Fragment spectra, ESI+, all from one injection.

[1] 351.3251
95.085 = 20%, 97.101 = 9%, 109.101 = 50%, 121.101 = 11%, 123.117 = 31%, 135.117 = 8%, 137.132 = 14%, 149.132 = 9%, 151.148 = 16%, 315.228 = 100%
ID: Likely formula C23H42O2 ([M+H]+, ion C23H43O2+). Confidence 0.80. Retention time: 1070 s.
Peak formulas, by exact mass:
95.085 C7H11+
97.101 C7H13+
109.101 C8H13+
121.101 C9H13+
123.117 C9H15+
135.117 C10H15+
137.132 C10H17+
149.132 C11H17+
151.148 C11H19+

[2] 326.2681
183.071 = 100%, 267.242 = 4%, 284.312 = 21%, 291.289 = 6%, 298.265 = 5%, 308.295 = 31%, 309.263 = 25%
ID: Ion formula probably C19H36NO3+. A better scan would help confirm this. Much of the strong signal is not assigned to this ion. Retention time: 1083 s.

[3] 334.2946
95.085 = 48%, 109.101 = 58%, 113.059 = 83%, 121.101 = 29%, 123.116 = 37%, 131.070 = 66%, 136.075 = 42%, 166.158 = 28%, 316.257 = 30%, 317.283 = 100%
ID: Ion formula probably C18H40NO4+. A better scan would help confirm this. Confidence 0.77. Retention time: 1086 s.
Peak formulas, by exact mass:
95.085 C7H11+
109.101 C8H13+
113.059 C6H9O2+
121.101 C9H13+
123.116 C9H15+
131.070 C6H11O3+
166.158 C11H20N+

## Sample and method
Organism: Homo sapiens
Acquired on: LTQ Orbitrap Velos
Study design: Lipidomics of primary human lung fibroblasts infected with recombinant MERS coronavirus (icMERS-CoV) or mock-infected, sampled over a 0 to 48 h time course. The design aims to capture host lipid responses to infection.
Time: 48 h
Material: primary lung fibroblasts
Treatment: mock infection (control)
Method: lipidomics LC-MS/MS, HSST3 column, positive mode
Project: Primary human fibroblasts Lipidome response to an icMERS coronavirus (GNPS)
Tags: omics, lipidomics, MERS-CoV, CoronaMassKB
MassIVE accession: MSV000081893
